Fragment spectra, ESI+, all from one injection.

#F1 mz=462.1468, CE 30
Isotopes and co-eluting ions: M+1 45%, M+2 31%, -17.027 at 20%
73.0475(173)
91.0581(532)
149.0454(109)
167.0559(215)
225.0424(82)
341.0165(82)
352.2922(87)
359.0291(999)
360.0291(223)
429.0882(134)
Likely siloxane background ion. Retention 40.7 min.

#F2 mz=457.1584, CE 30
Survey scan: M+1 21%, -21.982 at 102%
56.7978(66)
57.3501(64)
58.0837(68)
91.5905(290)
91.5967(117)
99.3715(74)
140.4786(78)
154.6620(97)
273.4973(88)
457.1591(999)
Composition C21H26N2NaO8+; not identified further. Another ion of the same compound would help confirm this. Retention 40.7 min.

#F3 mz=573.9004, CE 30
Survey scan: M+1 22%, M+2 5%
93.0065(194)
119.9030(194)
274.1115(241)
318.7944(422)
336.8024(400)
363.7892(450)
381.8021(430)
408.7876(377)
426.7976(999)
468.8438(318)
Likely inorganic or metal-containing ion. Retention 40.7 min.

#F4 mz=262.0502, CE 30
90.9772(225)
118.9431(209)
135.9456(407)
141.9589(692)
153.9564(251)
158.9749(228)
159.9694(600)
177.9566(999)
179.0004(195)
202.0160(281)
Likely inorganic or metal-containing ion. Retention 40.8 min.

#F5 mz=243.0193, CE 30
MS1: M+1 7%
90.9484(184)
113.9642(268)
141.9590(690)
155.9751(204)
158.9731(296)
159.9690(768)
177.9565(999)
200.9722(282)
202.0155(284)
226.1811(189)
Likely inorganic or metal-containing ion. Retention 40.8 min.

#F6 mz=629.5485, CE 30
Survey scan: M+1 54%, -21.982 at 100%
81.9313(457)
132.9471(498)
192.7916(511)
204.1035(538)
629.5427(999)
Likely inorganic or metal-containing ion. Retention 40.8 min.

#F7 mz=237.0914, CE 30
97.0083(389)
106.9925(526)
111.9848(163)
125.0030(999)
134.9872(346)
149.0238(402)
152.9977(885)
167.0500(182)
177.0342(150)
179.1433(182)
No annotation. The spectrum may be mixed. Retention 40.8 min.

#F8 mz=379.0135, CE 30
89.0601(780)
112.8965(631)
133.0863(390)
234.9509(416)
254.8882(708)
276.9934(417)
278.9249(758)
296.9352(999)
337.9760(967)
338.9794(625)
Likely inorganic or metal-containing ion. Retention 40.8 min.

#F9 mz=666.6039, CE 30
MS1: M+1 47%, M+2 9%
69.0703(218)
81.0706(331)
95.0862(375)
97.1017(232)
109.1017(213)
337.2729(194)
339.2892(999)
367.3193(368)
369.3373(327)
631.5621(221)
Composition C41H80NO5+; not identified further. This scan alone may not settle the call. Retention 40.9 min.

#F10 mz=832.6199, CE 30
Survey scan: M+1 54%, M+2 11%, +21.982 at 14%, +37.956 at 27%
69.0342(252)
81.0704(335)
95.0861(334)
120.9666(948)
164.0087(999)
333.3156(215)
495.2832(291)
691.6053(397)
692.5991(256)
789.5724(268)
Tentatively the lipid PE O-42:4 (C47H88NO7P, [M+Na]+). Another ion of the same compound would help confirm this. Retention 40.9 min.
Peaks: m/z 69.0342 C4H5O+; m/z 81.0704 C6H9+; m/z 95.0861 C7H11+; m/z 164.0087 C2H8NNaO4P+; m/z 333.3156 C23H41O+; m/z 691.6053 C43H82NO3P+•

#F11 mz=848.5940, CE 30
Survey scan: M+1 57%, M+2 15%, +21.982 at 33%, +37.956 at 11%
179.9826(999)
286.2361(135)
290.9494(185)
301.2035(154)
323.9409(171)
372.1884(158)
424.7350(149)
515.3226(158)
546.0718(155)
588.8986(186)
Ion formula probably C47H88KNO7P+. Another ion of the same compound would help confirm this. Retention 40.9 min.

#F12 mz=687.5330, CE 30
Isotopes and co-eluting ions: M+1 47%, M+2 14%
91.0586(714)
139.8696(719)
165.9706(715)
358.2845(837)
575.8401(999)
Likely inorganic or metal-containing ion. Retention 40.9 min.

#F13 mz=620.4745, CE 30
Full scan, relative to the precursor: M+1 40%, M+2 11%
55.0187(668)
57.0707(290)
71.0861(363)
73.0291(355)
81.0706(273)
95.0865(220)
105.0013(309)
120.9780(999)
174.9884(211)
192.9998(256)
No annotation. Retention 40.9 min.

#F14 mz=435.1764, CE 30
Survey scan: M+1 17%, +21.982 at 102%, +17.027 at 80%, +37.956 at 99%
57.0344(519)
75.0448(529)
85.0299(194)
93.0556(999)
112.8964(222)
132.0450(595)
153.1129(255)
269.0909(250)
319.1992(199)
Ion formula probably C21H27N2O8+. Retention 41.0 min.
Peaks: m/z 57.0344 C3H5O+; m/z 75.0448 C3H7O2+; m/z 93.0556 C3H9O3+; m/z 132.0450 C8H6NO+; m/z 269.0909 C12H15NO6+•
Possible structures for C21H26N2O8 [M+H]+ (probability): O=C(Nc1ccc(Cc2ccc(NC(=O)OCC(O)CO)cc2)cc1)OCC(O)CO (in silico) (18%); other (82%)

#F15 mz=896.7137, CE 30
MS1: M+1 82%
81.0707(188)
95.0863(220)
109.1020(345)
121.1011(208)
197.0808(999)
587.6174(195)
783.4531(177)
No confident match or formula. Retention 41.1 min.

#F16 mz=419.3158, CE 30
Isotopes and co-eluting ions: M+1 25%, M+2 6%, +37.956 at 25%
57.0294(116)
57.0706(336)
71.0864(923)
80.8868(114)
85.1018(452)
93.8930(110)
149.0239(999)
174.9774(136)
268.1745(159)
Ion C26H43O4+, likely [M+H]+ of C26H42O4; structure open. Class: Benzene and substituted derivatives. Retention 41.1 min.
Peaks: m/z 57.0706 C4H9+; m/z 71.0864 C5H11+; m/z 85.1018 C6H13+; m/z 149.0239 C8H5O3+
Possible structures for C26H42O4 [M+H]+ (probability): Diisononyl phthalate, CC(C)CCCCCCOC(=O)c1ccccc1C(=O)OCCCCCCC(C)C (30%); Bis(3,5,5-trimethylhexyl) phthalate, CC(CCOC(=O)c1ccccc1C(=O)OCCC(C)CC(C)(C)C)CC(C)(C)C (5%); bis(2,4-dimethylheptyl) benzene-1,2-dicarboxylate, CCCC(C)CC(C)COC(=O)c1ccccc1C(=O)OCC(C)CC(C)CCC (3%); other (62%)

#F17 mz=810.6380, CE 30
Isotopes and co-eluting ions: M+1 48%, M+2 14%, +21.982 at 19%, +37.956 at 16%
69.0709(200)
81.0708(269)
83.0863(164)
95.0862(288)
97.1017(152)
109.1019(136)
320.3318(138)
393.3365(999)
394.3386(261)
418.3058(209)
Ion formula probably C47H89NO7P+. Retention 41.1 min.
Peaks: m/z 69.0709 C5H9+; m/z 81.0708 C6H9+; m/z 83.0863 C6H11+; m/z 95.0862 C7H11+; m/z 97.1017 C7H13+; m/z 109.1019 C8H13+; m/z 320.3318 C22H42N+; m/z 393.3365 C25H45O3+

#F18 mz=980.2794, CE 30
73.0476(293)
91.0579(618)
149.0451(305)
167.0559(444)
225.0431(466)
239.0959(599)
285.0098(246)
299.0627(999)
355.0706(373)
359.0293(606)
Likely siloxane background ion. Retention 41.2 min.

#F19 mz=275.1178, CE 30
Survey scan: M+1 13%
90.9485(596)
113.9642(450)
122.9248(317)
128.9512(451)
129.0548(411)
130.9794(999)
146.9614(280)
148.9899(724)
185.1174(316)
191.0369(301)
Likely iron adduct ion: FeC11H25NO3+. Retention 41.2 min.

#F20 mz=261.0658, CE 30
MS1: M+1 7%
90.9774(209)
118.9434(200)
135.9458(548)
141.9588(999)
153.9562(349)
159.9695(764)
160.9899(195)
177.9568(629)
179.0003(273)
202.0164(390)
Likely iron adduct ion: FeC9H19NO4+. Retention 41.2 min.

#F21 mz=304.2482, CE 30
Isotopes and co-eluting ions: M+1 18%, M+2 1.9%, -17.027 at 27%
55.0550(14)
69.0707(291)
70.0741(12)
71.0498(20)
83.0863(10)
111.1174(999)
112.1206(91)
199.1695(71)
Likely 2,2,4-Trimethyl-1,3-pentadienol diisobutyrate, CC(C)C(=O)OCC(C)(C)C(OC(=O)C(C)C)C(C)C (C16H30O4, [M+NH4]+). Class: Carboxylic acids and derivatives. Retention 41.3 min.
Peaks: m/z 69.0707 C5H9+; m/z 111.1174 C8H15+; m/z 199.1695 C12H23O2+
Possible structures for C16H30O4 [M+NH4]+ (probability): 2,2,4-Trimethyl-1,3-pentadienol diisobutyrate, CC(C)C(=O)OCC(C)(C)C(OC(=O)C(C)C)C(C)C (87%); (3-butanoyloxy-2,2,4-trimethylpentyl) butanoate, CCCC(=O)OCC(C)(C)C(OC(=O)CCC)C(C)C (4%); other (9%)

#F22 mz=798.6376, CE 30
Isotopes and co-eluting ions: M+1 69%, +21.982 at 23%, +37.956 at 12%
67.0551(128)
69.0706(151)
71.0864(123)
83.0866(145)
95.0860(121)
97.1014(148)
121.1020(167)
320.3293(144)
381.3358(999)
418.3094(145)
Ion formula probably C46H89NO7P+. Retention 41.3 min.

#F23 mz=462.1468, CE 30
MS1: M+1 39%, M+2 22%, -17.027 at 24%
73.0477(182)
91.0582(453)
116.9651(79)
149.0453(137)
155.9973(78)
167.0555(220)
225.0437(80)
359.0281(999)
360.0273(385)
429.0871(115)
Likely siloxane background ion. Retention 41.3 min.

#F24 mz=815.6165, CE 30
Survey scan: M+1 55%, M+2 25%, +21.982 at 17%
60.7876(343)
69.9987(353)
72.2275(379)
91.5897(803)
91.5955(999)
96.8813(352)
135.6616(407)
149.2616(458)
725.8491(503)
Composition C48H88KO7+; not identified further. Another ion of the same compound would help confirm this. Much of the strong signal is not assigned to this ion. Retention 41.3 min.

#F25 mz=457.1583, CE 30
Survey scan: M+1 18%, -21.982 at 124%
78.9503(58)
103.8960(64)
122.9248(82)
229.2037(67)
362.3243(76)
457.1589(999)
Composition C21H26N2NaO8+; not identified further. Another ion of the same compound would help confirm this. Retention 41.3 min.

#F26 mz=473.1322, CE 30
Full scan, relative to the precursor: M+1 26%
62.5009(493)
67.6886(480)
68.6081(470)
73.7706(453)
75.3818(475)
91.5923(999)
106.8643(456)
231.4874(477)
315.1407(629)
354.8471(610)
Composition C21H26KN2O8+; not identified further. Another ion of the same compound would help confirm this. Much of the strong signal is not assigned to this ion. Retention 41.4 min.

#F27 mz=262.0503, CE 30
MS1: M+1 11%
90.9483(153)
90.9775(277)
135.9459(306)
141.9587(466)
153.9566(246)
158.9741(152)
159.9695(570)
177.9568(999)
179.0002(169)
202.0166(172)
Likely inorganic or metal-containing ion. Retention 41.4 min.

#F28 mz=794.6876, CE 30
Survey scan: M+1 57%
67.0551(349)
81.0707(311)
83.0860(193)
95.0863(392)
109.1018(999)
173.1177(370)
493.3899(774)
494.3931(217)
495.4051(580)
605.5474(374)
Ion formula probably C48H92NO7+. Retention 41.4 min.
Peaks: m/z 67.0551 C5H7+; m/z 81.0707 C6H9+; m/z 83.0860 C6H11+; m/z 95.0863 C7H11+; m/z 109.1018 C8H13+; m/z 173.1177 C9H17O3+; m/z 493.3899 C30H53O5+; m/z 495.4051 C30H55O5+

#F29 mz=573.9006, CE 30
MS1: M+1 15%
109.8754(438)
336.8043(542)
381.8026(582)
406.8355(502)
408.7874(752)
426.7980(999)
Likely inorganic or metal-containing ion. Retention 41.5 min.

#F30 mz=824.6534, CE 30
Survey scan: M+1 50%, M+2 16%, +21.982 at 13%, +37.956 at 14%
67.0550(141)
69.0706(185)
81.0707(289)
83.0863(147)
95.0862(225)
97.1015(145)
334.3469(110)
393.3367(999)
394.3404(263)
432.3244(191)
Unknown. Retention 41.6 min.

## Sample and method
Species named by the depositors: Reticulitermes speratus
Instrument: Q Exactive
Run details: isolate: SMC_MT552; tissue: Soldier midgut content; organism: Reticulitermes speratus
